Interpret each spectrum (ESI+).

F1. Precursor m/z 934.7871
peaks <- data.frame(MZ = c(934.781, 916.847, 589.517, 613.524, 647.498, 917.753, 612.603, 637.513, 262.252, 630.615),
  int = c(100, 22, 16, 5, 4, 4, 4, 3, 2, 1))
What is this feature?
Composition C60H104NO6+; not identified further. RT = 10.2 min

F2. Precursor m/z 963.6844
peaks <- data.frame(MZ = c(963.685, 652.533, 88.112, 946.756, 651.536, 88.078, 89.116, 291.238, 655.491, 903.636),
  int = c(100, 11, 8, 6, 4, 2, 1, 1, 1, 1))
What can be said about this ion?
Composition C61H96KO6+; not identified further. Another ion of the same compound would help confirm this. RT = 9.7 min

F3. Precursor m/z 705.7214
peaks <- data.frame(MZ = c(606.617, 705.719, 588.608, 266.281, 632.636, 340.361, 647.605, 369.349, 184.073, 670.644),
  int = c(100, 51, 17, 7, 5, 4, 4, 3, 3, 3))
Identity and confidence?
Tentative formulas, best first: C46H93N2O2+, score 0.36. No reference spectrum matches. RT = 8.6 min

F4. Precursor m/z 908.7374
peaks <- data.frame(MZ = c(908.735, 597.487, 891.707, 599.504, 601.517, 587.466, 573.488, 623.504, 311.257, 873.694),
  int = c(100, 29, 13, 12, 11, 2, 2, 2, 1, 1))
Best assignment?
Ion C57H98NO7+, likely [M+NH4]+ of C57H94O7; structure open. Likely class: Glycerolipids. Estimated probability 0.98. RT = 9.4 min.
Assigned peaks: 311.257: C19H35O3+; 573.488: C37H65O4+; 587.466: C37H63O5+; 597.487: C39H65O4+; 599.504: C39H67O4+; 601.517: C39H69O4+; 623.504: C41H67O4+; 873.694: C57H93O6+ (loss of H2O + NH3); 891.707: C57H95O7+ (loss of NH3); 908.735: C57H98NO7+ precursor

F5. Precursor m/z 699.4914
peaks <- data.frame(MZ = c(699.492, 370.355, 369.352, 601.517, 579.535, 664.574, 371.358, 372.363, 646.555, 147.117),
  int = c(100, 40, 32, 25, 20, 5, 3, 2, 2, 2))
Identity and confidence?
Tentative composition C37H73NaO8P+. Likely class: Glycerophospholipids. Estimated probability 0.83. RT = 8.7 min.
Assigned peaks: 147.117: C11H15+; 369.352: C27H45+; 579.535: C35H72NaO4+; 601.517: C37H70NaO4+ (loss of H3PO4); 699.492: C37H73NaO8P+ precursor

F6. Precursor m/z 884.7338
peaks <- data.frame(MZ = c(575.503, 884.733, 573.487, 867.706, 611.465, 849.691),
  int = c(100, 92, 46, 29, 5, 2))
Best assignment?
Tentative composition C55H98NO7+. RT = 9.5 min.
Assigned peaks: 573.487: C37H65O4+; 575.503: C37H67O4+; 611.465: C39H63O5+; 867.706: C55H95O7+ (loss of NH3); 884.733: C55H98NO7+ precursor

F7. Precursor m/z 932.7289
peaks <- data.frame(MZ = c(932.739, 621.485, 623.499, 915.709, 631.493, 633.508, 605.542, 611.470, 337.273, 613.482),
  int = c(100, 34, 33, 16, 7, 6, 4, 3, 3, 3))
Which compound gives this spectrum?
Tentative composition C59H98NO7+. Estimated probability 0.59. RT = 9.3 min.
Assigned peaks: 337.273: C21H37O3+; 611.470: C39H63O5+; 613.482: C39H65O5+; 621.485: C41H65O4+; 631.493: C39H67O6+; 633.508: C39H69O6+; 915.709: C59H95O7+ (loss of NH3); 932.739: C59H98NO7+ precursor

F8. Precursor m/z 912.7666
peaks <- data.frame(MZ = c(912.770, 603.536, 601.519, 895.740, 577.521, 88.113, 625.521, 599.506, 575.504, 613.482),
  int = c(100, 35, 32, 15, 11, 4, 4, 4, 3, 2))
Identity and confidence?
Tentative composition C57H102NO7+. RT = 9.8 min.
Assigned peaks: 575.504: C37H67O4+; 577.521: C37H69O4+; 599.506: C39H67O4+; 601.519: C39H69O4+; 603.536: C39H71O4+; 613.482: C39H65O5+; 625.521: C41H69O4+; 895.740: C57H99O7+ (loss of NH3); 912.770: C57H102NO7+ precursor

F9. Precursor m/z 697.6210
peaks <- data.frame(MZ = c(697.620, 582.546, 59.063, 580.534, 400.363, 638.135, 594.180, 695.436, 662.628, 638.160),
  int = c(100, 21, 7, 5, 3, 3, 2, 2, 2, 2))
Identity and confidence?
Reads as inorganic or metal-containing ion. Estimated probability 0.80. RT = 9.5 min

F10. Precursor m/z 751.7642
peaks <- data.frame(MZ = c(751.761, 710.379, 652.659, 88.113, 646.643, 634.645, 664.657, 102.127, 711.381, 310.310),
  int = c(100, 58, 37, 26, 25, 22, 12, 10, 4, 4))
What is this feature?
By mass alone: 102.127 C6H16N+, 88.113 C5H14N+. No confident formula. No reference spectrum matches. RT = 8.9 min

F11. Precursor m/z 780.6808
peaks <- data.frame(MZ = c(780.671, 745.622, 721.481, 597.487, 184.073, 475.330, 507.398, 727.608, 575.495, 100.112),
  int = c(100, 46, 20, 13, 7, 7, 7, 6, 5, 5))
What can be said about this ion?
By mass alone: 100.112 C6H14N+. No confident formula. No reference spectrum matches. RT = 8.5 min

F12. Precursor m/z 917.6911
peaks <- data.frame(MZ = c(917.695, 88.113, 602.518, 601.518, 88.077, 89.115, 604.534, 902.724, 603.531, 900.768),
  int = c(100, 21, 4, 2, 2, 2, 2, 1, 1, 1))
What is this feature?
By mass alone: 88.113 C5H14N+, 88.077 C4H10NO+. No confident formula. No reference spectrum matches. RT = 10.1 min

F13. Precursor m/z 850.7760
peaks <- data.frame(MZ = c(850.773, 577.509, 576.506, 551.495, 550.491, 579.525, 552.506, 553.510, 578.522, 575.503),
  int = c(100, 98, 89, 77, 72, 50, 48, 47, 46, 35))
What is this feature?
Composition C53H102NO6+; not identified further. What was isolated is the M+2 isotope of that ion. RT = 10.3 min

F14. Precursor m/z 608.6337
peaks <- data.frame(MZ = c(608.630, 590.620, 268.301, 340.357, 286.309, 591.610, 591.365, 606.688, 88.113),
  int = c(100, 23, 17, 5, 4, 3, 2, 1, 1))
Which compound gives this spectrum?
Tentative composition C40H82NO2+. A better scan would help confirm this. RT = 8.9 min

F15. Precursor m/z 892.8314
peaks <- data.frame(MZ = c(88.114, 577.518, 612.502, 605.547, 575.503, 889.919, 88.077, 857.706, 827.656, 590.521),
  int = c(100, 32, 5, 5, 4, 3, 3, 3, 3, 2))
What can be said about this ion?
Composition C56H110NO6+; not identified further. A better scan would help confirm this. RT = 10.3 min

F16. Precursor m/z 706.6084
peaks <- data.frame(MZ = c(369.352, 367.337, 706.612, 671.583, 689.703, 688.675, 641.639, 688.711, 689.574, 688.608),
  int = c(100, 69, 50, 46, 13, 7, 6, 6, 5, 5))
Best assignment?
Likely the lipid CE 20:4;O (C47H76O3, [M+NH4]+). A better scan would help confirm this. Estimated probability 0.72. RT = 9.2 min.
Assigned peaks: 367.337: C27H43+; 369.352: C27H45+; 706.612: C47H80NO3+ precursor

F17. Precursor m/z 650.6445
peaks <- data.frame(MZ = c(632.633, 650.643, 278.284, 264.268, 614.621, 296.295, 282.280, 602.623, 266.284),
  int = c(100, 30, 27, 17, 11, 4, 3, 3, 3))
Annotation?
A weak lead: Cer 42:1;O2, C42H83NO3, [M+H]+. Estimated probability 0.53. RT = 8.8 min.
Assigned peaks: 264.268: C18H34N+; 278.284: C19H36N+; 614.621: C42H80NO+ (loss of 2 H2O); 632.633: C42H82NO2+ (loss of H2O); 650.643: C42H84NO3+ precursor

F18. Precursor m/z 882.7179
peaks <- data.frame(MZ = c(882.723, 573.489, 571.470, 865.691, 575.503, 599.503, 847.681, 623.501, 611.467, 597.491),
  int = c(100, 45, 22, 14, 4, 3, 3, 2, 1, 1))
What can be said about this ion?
Ion C55H96NO7+, likely [M+NH4]+ of C55H92O7; structure open. Likely class: Glycerolipids. Estimated probability 0.74. RT = 9.3 min.
Assigned peaks: 571.470: C37H63O4+; 573.489: C37H65O4+; 575.503: C37H67O4+; 599.503: C39H67O4+; 623.501: C41H67O4+; 847.681: C55H91O6+ (loss of H2O + NH3); 865.691: C55H93O7+ (loss of NH3); 882.723: C55H96NO7+ precursor

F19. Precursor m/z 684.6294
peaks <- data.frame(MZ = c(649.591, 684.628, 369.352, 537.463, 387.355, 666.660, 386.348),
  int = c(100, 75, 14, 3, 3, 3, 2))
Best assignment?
A weak lead: Cer 43:2;O2, C43H83NO3, [M+Na]+. Another ion of the same compound would help confirm this. Estimated probability 0.59. RT = 8.8 min.
Assigned peaks: 369.352: C27H45+; 684.628: C43H83NNaO3+ precursor

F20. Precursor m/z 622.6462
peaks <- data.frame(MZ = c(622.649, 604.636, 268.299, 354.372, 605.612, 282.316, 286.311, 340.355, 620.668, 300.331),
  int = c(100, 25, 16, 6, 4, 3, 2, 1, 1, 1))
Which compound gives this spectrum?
Ion C41H84NO2+, likely [M+H]+ of C41H83NO2; structure open. RT = 9.0 min

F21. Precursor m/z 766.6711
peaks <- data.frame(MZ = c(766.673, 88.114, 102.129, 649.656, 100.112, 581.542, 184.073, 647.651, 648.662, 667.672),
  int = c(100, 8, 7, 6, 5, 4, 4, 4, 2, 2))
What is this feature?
By mass alone: 102.129 C6H16N+, 100.112 C6H14N+. No confident formula. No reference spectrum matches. RT = 9.0 min

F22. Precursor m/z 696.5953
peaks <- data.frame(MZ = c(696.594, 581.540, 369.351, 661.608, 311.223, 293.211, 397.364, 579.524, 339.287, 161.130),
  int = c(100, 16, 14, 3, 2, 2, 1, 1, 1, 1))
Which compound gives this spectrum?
Tentative composition C45H78NO4+. Likely class: Steroids and steroid derivatives. Estimated probability 0.83. RT = 9.3 min.
Assigned peaks: 293.211: C18H29O3+; 311.223: C18H31O4+; 369.351: C27H45+; 696.594: C45H78NO4+ precursor

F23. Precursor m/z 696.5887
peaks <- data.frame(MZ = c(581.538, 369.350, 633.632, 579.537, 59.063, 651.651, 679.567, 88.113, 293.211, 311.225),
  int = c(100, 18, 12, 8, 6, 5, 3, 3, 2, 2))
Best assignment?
Tentative composition C45H78NO4+. Likely class: Steroids and steroid derivatives. Estimated probability 0.73. RT = 8.8 min.
Assigned peaks: 369.350: C27H45+; 579.537: C37H71O4+

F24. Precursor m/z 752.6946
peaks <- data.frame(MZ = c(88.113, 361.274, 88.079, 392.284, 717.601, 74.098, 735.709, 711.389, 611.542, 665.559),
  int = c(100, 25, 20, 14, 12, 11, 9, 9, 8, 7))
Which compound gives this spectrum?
By mass alone: 88.113 C5H14N+. Tentative formulas, best first: C50H90NO3+, score 0.13. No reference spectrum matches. RT = 9.2 min

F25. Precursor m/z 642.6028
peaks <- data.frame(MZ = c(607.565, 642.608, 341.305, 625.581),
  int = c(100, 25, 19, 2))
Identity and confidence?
Tentative composition C39H80NO5+. RT = 8.8 min.
Assigned peaks: 341.305: C21H41O3+; 607.565: C39H75O4+ (loss of H2O + NH3); 642.608: C39H80NO5+ precursor

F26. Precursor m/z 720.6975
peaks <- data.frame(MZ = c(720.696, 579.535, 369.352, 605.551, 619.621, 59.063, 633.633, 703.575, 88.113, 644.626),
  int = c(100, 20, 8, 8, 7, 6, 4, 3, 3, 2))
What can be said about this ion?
Tentative formulas, best first: C45H90N3O3+, score 0.37. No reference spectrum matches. RT = 8.6 min

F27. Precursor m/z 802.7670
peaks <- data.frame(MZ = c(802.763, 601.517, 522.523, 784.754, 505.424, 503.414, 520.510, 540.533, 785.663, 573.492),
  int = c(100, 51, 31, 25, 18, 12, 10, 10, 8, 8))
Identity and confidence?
Ion C52H100NO4+, likely [M+H]+ of C52H99NO4; structure open. A better scan would help confirm this. Estimated probability 0.80. RT = 9.6 min.
Ranked candidates for C52H99NO4 [M+H]+: CCCCCCCCC=CCCCCCCCC(=O)OCC(NC(=O)CCCCCCCCCCCCCCC)C(O)C=CCCCCCCCCCCCCC 0.37; CCCCCCCCC=CCCCCCCCC(=O)NC(COC(=O)CCCCCCCCCCCCCCC)C(O)C=CCCCCCCCCCCCCC 0.12; other 0.51
Assigned peaks: 505.424: C32H57O4+; 520.510: C34H66NO2+; 522.523: C34H68NO2+; 540.533: C34H70NO3+; 784.754: C52H98NO3+ (loss of H2O); 802.763: C52H100NO4+ precursor

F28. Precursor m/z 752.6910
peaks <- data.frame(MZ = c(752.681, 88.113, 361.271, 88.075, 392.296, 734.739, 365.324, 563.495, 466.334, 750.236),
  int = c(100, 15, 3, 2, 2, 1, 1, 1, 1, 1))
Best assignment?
By mass alone: 88.113 C5H14N+, 88.075 C4H10NO+. No confident formula. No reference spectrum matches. RT = 9.8 min

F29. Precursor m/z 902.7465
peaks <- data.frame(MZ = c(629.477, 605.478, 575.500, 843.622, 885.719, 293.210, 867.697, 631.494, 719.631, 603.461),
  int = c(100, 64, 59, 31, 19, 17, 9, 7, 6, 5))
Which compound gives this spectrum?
Tentative composition C55H100NO8+. RT = 8.7 min.
Assigned peaks: 293.210: C18H29O3+; 603.461: C37H63O6+; 605.478: C37H65O6+; 629.477: C39H65O6+; 631.494: C39H67O6+; 885.719: C55H97O8+ (loss of NH3)

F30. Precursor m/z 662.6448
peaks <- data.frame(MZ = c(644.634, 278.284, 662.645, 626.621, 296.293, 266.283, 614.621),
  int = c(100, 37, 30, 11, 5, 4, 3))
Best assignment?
A weak lead: Cer 43:2;O2, C43H83NO3, [M+H]+. Estimated probability 0.59. RT = 8.6 min.
Assigned peaks: 278.284: C19H36N+; 296.293: C19H38NO+; 626.621: C43H80NO+ (loss of 2 H2O); 644.634: C43H82NO2+ (loss of H2O); 662.645: C43H84NO3+ precursor

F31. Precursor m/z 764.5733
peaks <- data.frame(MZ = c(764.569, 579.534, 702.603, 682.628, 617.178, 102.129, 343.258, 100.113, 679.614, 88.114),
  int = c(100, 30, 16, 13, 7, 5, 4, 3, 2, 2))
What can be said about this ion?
By mass alone: 102.129 C6H16N+, 100.113 C6H14N+. No confident formula. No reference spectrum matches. RT = 9.2 min

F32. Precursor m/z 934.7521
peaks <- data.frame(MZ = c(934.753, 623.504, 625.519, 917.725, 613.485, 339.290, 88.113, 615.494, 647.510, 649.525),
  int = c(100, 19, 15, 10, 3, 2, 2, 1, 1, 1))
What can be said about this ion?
Ion C59H100NO7+, likely [M+NH4]+ of C59H96O7; structure open. Likely class: Glycerolipids. Estimated probability 0.89. RT = 9.5 min.
Assigned peaks: 339.290: C21H39O3+; 623.504: C41H67O4+; 625.519: C41H69O4+; 917.725: C59H97O7+ (loss of NH3); 934.753: C59H100NO7+ precursor

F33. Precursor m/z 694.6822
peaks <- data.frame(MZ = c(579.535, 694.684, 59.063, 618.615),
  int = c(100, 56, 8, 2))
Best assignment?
Reads as inorganic or metal-containing ion. Estimated probability 0.80. RT = 8.7 min

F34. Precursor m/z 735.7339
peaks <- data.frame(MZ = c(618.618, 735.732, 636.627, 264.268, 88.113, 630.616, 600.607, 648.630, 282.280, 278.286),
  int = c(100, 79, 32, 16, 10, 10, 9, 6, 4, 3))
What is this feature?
A weak lead: Cer 47:2;O2, C47H91NO3, [M+NH4]+. Estimated probability 0.68. RT = 8.6 min.
Assigned peaks: 88.113: C5H14N+; 264.268: C18H34N+; 618.618: C41H80NO2+; 636.627: C41H82NO3+ (loss of C6H13N); 648.630: C42H82NO3+ (loss of C5H13N); 735.732: C47H95N2O3+ precursor

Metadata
Organism or sample type: Homo sapiens
Material: plasma
Treatment: peak exercise
Method: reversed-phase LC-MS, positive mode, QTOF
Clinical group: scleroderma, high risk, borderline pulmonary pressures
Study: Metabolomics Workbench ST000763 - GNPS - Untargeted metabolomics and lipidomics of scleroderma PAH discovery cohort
